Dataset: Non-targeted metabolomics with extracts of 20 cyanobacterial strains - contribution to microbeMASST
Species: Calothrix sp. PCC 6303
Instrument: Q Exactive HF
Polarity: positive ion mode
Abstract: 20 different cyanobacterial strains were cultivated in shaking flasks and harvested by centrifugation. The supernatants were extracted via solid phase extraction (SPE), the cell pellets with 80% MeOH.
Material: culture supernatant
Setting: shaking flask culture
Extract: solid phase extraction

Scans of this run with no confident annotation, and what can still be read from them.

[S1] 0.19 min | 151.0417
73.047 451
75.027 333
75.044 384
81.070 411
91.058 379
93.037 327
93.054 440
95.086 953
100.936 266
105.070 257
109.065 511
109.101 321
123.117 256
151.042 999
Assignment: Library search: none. Formula: undetermined. By mass alone: 93.054 C3H9O3+, 75.044 C3H7O2+.

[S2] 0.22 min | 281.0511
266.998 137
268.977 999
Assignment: Reads as inorganic or metal-containing ion.

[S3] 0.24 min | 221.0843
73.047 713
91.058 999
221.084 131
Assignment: Reads as metal adduct ion.

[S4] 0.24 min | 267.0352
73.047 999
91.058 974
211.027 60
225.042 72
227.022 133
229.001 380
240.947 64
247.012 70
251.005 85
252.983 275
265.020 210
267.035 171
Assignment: Reads as metal adduct ion. A better scan would help confirm this.

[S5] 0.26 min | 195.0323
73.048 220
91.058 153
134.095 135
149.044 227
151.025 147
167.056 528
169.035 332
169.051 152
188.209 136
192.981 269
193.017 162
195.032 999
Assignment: Reads as siloxane background ion.

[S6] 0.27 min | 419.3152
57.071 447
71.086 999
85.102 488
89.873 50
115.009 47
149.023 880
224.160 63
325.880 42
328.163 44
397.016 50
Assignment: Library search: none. Candidate ion formulas, none certain: C26H43O4+ 0.80. If right, neutral C26H42O4, [M+H]+. If C26H43O4+: assigned ions: 149.023 C8H5O3+, 85.102 C6H13+, 71.086 C5H11+, 57.071 C4H9+.

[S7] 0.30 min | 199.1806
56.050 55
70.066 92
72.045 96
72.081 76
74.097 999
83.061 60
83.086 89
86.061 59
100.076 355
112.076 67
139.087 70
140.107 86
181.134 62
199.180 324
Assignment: [M+H]+ of C11H22N2O; best candidate, uncertain: 3-cyclohexyl-1,1-diethylurea, CCN(CC)C(=O)NC1CCCCC1. Class: Organic carbonic acids and derivatives.
Possible structures for C11H22N2O [M+H]+ (probability): 3-cyclohexyl-1,1-diethylurea, CCN(CC)C(=O)NC1CCCCC1, p=0.51; none of these, p=0.49
Annotated peaks: 56.050: C3H6N+; 70.066: C4H8N+; 72.045: C3H6NO+; 72.081: C4H10N+; 74.097: C4H12N+; 83.061: C4H7N2+; 83.086: C6H11+; 86.061: C4H8NO+; 100.076: C5H10NO+ (loss of C6H13N); 112.076: C6H10NO+ (loss of C5H13N); 140.107: C8H14NO+ (loss of C3H9N); 199.180: precursor

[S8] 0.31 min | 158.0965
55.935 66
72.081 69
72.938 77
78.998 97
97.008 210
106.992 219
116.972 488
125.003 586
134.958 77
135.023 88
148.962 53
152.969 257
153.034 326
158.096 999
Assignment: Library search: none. Formula: undetermined.

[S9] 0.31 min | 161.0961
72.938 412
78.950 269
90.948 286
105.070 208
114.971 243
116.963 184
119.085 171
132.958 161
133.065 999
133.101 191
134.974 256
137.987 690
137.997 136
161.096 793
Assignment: Ion C11H13O+, likely [M+H]+ of C11H12O; structure open.

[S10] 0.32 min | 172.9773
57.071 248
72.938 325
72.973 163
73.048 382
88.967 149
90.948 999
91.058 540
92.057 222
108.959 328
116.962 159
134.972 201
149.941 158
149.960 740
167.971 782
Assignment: Reads as inorganic or metal-containing ion.

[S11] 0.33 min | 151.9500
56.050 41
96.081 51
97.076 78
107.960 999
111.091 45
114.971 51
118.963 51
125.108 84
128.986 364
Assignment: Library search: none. Formula: undetermined. Precursor loses CO2 to 107.960.

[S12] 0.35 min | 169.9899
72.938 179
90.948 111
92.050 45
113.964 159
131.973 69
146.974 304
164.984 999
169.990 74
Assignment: Reads as inorganic or metal-containing ion.

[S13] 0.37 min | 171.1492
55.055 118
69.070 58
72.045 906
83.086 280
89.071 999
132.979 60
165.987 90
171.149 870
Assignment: Ion C9H19N2O+, likely [M+H]+ of C9H18N2O; structure open.
Possible structures for C9H18N2O [M+H]+ (probability): 3-Cyclohexyl-1,1-dimethylurea, CN(C)C(=O)NC1CCCCC1, p=0.28; none of these, p=0.72
Annotated peaks: 55.055: C4H7+; 69.070: C5H9+; 72.045: C3H6NO+ (loss of C6H13N); 83.086: C6H11+ (loss of C3H8N2O); 89.071: C3H9N2O+ (loss of C6H10); 171.149: precursor

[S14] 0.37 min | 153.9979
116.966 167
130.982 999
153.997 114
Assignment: Reads as inorganic or metal-containing ion.

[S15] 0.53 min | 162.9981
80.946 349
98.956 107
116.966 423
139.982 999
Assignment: Reads as inorganic or metal-containing ion.

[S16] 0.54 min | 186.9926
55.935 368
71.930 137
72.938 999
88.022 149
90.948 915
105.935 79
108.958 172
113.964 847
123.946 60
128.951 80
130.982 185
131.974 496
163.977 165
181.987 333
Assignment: Reads as inorganic or metal-containing ion.

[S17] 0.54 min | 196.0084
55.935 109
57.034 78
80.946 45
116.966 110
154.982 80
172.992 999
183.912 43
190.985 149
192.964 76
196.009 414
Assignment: Reads as inorganic or metal-containing ion.

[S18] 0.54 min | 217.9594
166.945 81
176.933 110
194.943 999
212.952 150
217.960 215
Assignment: Reads as inorganic or metal-containing ion.

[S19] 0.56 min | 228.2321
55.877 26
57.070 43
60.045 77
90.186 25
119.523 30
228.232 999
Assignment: Ion C14H30NO+, likely [M+H]+ of C14H29NO; structure open. A better scan would help confirm this.
Possible structures for C14H29NO [M+H]+ (probability): CC(=O)NCCCCCCCCCC(C)C (in silico), p=0.06; Tetradecanamide, CCCCCCCCCCCCCC(N)=O, p=0.04; N-dodecylacetamide, CCCCCCCCCCCCNC(C)=O, p=0.03; none of these, p=0.87
Annotated peaks: 57.070: C4H9+; 60.045: C2H6NO+; 228.232: precursor

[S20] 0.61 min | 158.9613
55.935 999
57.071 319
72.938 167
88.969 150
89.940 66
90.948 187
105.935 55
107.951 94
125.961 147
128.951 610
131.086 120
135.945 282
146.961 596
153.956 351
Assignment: Reads as inorganic or metal-containing ion.

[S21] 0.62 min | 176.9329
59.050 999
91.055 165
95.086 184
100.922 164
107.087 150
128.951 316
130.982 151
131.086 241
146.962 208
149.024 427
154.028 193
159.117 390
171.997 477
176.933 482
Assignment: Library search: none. Formula: undetermined.

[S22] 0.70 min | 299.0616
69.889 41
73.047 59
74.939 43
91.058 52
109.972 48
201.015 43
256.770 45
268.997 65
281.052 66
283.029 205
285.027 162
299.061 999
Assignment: Reads as metal adduct ion.

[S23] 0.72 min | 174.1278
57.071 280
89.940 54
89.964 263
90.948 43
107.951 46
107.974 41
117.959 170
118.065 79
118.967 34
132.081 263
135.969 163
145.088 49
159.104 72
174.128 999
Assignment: [M+H]+ of C12H15N; best candidate, uncertain: 2,2,4-Trimethyl-1,2-dihydroquinoline, CC1=CC(C)(C)Nc2ccccc21.

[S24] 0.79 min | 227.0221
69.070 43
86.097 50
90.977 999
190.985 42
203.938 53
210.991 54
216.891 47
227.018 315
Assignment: Reads as inorganic or metal-containing ion. A better scan would help confirm this.

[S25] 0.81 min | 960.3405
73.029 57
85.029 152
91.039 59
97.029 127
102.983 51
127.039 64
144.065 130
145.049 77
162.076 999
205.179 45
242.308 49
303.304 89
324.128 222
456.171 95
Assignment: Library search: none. Formula: undetermined. By mass alone: 97.029 C5H5O2+, 91.039 C3H7O3+, 85.029 C4H5O2+, 73.029 C3H5O2+.

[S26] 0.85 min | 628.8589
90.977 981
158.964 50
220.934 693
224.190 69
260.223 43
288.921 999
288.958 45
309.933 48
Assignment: Reads as inorganic or metal-containing ion.

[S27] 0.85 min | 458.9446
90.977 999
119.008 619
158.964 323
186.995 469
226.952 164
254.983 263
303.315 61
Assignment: Reads as inorganic or metal-containing ion.

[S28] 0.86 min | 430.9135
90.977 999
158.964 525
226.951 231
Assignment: Likely salt cluster ion: C6H6O12Na7+.

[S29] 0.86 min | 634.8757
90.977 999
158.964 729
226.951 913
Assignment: Reads as inorganic or metal-containing ion.
